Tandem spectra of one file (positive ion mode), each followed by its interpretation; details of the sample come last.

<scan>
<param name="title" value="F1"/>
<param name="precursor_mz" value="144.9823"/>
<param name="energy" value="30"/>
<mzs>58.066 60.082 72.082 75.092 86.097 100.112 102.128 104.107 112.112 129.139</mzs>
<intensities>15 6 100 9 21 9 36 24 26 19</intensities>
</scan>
No confident match or formula. The spectrum may be mixed. RT = 821 s

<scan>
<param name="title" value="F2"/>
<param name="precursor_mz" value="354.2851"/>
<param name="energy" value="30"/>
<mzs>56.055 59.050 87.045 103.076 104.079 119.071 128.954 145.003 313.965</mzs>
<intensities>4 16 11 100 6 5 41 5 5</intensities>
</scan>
Likely formula C17H36O6 ([M+NH4]+, ion C17H40NO6+). Likely class: Organooxygen compounds. This scan alone may not settle the call. Confidence 0.88. RT = 816 s.
Chance of each structure for C17H36O6 [M+NH4]+: CCCCOCCOCCOCOCCOCCOCCCC, p=38%; none of these, p=62%
Peaks: m/z 119.071 C5H11O3+; m/z 103.076 C5H11O2+; m/z 87.045 C4H7O2+; m/z 59.050 C3H7O+

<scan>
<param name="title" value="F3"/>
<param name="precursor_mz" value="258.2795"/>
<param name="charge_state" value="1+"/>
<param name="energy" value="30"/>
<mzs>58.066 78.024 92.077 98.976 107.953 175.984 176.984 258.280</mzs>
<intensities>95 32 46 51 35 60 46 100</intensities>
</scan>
Tentative composition C16H36NO+. Much of the strong signal is not assigned to this ion. RT = 817 s

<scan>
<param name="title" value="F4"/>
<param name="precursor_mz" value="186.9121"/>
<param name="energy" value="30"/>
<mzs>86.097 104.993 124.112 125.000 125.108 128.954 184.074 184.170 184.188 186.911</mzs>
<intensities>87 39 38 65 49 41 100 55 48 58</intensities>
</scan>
Unknown. RT = 821 s

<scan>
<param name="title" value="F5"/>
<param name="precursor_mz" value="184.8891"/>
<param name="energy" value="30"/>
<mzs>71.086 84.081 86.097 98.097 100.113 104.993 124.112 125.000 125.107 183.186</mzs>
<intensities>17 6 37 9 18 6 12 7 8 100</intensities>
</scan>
Unassigned. The spectrum may be mixed. RT = 819 s

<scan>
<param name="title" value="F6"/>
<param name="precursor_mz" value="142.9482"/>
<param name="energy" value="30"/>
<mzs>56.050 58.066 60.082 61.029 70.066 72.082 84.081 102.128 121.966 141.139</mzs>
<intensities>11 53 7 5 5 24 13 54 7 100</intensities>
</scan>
No confident match or formula. The spectrum may be mixed. RT = 820 s

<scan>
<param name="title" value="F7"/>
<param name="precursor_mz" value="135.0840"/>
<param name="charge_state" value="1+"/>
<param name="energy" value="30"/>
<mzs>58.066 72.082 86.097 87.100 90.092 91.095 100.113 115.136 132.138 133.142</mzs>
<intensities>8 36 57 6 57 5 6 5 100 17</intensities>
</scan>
Small ions: 72.082 C4H10N+. RT = 817 s

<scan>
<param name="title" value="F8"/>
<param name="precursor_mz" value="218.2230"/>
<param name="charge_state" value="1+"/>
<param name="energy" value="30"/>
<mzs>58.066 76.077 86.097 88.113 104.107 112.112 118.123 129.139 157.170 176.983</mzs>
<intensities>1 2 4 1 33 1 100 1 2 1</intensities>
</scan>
Tentative composition C11H28N3O+. The call may need more than this one scan. Confidence 0.54. The spectrum may be mixed. RT = 819 s.
Peaks: m/z 118.123 C6H16NO+; m/z 104.107 C5H14NO+; m/z 86.097 C5H12N+

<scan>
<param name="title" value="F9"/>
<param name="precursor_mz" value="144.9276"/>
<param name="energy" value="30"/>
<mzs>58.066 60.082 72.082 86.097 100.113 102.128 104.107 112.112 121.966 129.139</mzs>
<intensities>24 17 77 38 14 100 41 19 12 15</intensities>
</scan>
No confident match or formula. The spectrum may be mixed. RT = 825 s

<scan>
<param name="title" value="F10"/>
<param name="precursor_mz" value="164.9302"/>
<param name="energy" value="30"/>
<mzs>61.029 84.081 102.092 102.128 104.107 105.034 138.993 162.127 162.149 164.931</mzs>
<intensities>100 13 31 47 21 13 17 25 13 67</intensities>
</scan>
No annotation. The spectrum may be mixed. RT = 819 s

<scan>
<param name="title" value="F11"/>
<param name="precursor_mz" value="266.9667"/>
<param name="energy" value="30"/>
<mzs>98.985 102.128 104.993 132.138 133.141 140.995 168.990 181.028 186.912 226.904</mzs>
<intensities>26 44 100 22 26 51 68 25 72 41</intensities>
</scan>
Ion formula C3H9O10P2+; adduct and structure open. Much of the strong signal is not assigned to this ion. The spectrum may be mixed. RT = 823 s

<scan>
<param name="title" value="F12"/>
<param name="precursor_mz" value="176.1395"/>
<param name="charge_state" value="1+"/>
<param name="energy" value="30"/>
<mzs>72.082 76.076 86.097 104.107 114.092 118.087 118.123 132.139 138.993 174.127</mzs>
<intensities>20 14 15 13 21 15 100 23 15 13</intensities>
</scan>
Candidate ion formulas, none certain: C7H18N3O2+ (score 0.70, explains 64%). If right, neutral C7H17N3O2, [M+H]+. If C7H18N3O2+: main product ions: 118.123 C6H16NO+, 118.087 C5H12NO2+, 114.092 C6H12NO+, 104.107 C5H14NO+, 86.097 C5H12N+, 76.076 C3H10NO+, 72.082 C4H10N+. The spectrum may be mixed. RT = 817 s

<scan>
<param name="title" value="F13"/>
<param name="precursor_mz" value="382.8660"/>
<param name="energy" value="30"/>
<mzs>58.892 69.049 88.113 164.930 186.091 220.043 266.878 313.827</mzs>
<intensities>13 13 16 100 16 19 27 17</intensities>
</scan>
Likely inorganic or metal-containing ion. This scan alone may not settle the call. Confidence 0.78. RT = 828 s

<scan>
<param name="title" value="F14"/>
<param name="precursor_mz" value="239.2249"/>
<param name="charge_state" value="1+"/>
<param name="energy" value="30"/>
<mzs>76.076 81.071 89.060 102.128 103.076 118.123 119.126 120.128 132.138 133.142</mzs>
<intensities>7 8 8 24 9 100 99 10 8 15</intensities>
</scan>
Small ions: 102.128 C6H16N+. RT = 817 s

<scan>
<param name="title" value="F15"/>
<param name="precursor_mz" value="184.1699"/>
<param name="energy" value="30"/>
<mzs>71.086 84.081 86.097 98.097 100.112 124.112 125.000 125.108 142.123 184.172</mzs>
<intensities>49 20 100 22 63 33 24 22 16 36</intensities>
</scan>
Likely formula C11H21NO ([M+H]+, ion C11H22NO+). Confidence 0.81. The spectrum may be mixed. RT = 819 s.
Peaks: m/z 184.172 C11H22NO+ (precursor); m/z 142.123 C8H16NO+ loss of C3H6; m/z 124.112 C8H14N+ loss of C3H8O; m/z 100.112 C6H14N+ loss of C5H8O; m/z 98.097 C6H12N+ loss of C5H10O; m/z 86.097 C5H12N+ loss of C6H10O; m/z 84.081 C5H10N+; m/z 71.086 C5H11+

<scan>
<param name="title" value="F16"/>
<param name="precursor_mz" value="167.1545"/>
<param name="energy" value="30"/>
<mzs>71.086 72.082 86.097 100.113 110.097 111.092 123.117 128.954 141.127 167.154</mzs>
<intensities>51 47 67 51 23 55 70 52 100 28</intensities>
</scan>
Ion formula C10H19N2+; adduct and structure open. This scan alone may not settle the call. Confidence 0.91. RT = 820 s.
Peaks: m/z 167.154 C10H19N2+ (precursor); m/z 123.117 C9H15+ loss of CH4N2; m/z 111.092 C6H11N2+ loss of C4H8; m/z 110.097 C7H12N+ loss of C3H7N; m/z 100.113 C6H14N+ loss of C4H5N; m/z 86.097 C5H12N+ loss of C5H7N; m/z 72.082 C4H10N+ loss of C6H9N; m/z 71.086 C5H11+ loss of C5H8N2

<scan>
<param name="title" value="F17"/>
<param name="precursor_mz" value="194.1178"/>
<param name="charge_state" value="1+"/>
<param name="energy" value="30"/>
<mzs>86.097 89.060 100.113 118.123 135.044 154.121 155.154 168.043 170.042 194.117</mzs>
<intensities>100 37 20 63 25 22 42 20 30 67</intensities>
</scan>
Small ions: 118.123 C6H16NO+, 100.113 C6H14N+, 89.060 C4H9O2+, 86.097 C5H12N+. Commonly read as 89.060 (polyethylene glycol unit), 86.097 (leucine or isoleucine immonium), though other structures fit. RT = 824 s

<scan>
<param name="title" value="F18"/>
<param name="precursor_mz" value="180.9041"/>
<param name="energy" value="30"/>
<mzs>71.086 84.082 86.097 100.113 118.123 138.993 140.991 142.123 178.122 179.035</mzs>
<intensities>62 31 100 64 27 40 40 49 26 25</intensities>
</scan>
Unknown. The spectrum may be mixed. RT = 828 s

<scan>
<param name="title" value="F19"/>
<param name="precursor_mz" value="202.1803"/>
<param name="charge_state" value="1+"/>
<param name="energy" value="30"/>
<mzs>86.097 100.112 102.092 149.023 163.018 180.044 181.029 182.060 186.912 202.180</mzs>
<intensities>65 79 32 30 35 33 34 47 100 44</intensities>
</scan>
Tentative composition C11H24NO2+. Much of the strong signal is not assigned to this ion. The spectrum may be mixed. RT = 823 s

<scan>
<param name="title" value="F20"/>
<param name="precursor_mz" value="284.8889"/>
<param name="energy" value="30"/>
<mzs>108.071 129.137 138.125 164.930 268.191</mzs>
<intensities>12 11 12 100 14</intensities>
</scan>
Likely inorganic or metal-containing ion. This scan alone may not settle the call. Confidence 0.78. The spectrum may be mixed. RT = 824 s

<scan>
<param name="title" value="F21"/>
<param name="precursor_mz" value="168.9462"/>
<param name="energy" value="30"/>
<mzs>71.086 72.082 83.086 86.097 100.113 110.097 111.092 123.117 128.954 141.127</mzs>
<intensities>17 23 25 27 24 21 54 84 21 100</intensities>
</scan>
No confident match or formula. The spectrum may be mixed. RT = 821 s

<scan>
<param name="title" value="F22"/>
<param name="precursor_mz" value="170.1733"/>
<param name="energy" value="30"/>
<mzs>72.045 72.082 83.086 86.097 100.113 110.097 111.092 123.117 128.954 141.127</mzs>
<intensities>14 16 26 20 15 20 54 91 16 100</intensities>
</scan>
Not annotated. The spectrum may be mixed. RT = 826 s

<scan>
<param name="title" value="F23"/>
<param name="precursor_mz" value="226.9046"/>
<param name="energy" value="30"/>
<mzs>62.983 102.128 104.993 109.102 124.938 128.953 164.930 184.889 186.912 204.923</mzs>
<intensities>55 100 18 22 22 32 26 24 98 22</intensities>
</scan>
Likely inorganic or metal-containing ion. Confidence 0.80. The spectrum may be mixed. RT = 821 s

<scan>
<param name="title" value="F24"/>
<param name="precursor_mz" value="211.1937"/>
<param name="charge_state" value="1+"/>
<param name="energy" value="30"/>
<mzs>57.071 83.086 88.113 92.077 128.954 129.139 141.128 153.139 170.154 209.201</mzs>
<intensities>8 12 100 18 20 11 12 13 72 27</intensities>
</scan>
Small ions: 153.139 C9H17N2+, 88.113 C5H14N+. RT = 828 s

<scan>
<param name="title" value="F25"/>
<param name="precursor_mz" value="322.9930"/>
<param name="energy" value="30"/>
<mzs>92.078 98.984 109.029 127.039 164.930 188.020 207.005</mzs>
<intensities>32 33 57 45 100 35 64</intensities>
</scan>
Ion formula C6H13O11P2+; adduct and structure open. Much of the strong signal is not assigned to this ion. RT = 823 s

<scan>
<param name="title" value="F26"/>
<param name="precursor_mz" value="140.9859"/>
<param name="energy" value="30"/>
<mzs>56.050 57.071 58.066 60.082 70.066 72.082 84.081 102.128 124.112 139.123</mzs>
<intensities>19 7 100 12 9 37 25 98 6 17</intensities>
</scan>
No annotation. The spectrum may be mixed. RT = 821 s

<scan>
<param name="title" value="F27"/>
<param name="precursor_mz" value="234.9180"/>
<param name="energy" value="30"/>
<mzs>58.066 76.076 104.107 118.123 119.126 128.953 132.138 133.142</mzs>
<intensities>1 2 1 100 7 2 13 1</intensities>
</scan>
Unassigned. The spectrum may be mixed. RT = 816 s

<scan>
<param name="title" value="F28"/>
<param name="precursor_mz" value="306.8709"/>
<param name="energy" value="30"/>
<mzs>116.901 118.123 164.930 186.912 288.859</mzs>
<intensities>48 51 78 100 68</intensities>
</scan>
Likely inorganic or metal-containing ion. Confidence 0.65. RT = 828 s

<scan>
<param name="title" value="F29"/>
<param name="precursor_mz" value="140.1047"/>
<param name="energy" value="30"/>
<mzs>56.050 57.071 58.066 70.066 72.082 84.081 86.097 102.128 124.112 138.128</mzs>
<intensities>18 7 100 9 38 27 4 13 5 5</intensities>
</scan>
Tentative composition C6H15NNaO+. Confidence 0.79. The spectrum may be mixed. RT = 817 s.
Chance of each structure for C6H15NO [M+Na]+: N,N-Diethylethanolamine, CCN(CC)CCO, p=10%; none of these, p=90%
Peaks: m/z 86.097 C5H12N+ loss of CH3NaO; m/z 84.081 C5H10N+ loss of CH5NaO; m/z 72.082 C4H10N+ loss of C2H5NaO; m/z 70.066 C4H8N+ loss of C2H7NaO; m/z 58.066 C3H8N+ loss of C3H7NaO; m/z 57.071 C4H9+ loss of C2H6NNaO; m/z 56.050 C3H6N+ loss of C3H9NaO

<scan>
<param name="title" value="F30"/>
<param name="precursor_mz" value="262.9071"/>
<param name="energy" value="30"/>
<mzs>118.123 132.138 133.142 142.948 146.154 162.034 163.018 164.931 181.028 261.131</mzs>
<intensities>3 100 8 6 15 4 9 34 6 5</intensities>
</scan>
Neutral losses: H3PO4 to 164.931. The spectrum may be mixed. RT = 824 s

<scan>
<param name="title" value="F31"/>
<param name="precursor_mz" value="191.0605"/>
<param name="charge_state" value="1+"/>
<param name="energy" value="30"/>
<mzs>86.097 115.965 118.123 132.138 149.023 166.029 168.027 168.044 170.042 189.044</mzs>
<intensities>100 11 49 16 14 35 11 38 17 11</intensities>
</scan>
Small ions: 86.097 C5H12N+. Commonly read as 86.097 (leucine or isoleucine immonium), though other structures fit. The spectrum may be mixed. RT = 821 s

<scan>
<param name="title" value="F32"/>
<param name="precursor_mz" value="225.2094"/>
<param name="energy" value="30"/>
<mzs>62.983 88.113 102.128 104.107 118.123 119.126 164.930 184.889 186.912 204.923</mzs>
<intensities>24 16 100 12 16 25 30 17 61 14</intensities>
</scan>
Small ions: 102.128 C6H16N+, 88.113 C5H14N+. RT = 825 s

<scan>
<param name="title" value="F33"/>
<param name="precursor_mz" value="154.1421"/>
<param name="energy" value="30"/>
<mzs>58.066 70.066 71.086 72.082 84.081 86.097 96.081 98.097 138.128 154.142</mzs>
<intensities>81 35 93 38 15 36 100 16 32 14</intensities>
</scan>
Ion formula C9H17N2+; adduct and structure open. The selected precursor is its M+1 isotope peak. Confidence 0.97. The spectrum may be mixed. RT = 823 s

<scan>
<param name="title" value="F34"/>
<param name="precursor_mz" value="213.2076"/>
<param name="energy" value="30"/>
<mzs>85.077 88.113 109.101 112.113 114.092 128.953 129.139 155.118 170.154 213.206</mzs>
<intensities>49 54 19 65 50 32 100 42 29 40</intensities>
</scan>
Tentative composition C11H25N4+. Confidence 0.51. RT = 817 s.
Peaks: m/z 213.206 C11H25N4+ (precursor); m/z 129.139 C7H17N2+ loss of C4H8N2; m/z 112.113 C7H14N+; m/z 109.101 C8H13+; m/z 88.113 C5H14N+; m/z 85.077 C4H9N2+

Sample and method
Organism or sample type: Homo sapiens
Acquired on: Thermo Q Exactive Orbitrap
Strain: mobilized peripheral blood CD34+ cells
Material: cultured cells
Run details: chromatography: Reversed phase; ACQUITY UPLC HSS T3 (150 x 2.1mm,1.8um); group: mPB-CD34+
Study: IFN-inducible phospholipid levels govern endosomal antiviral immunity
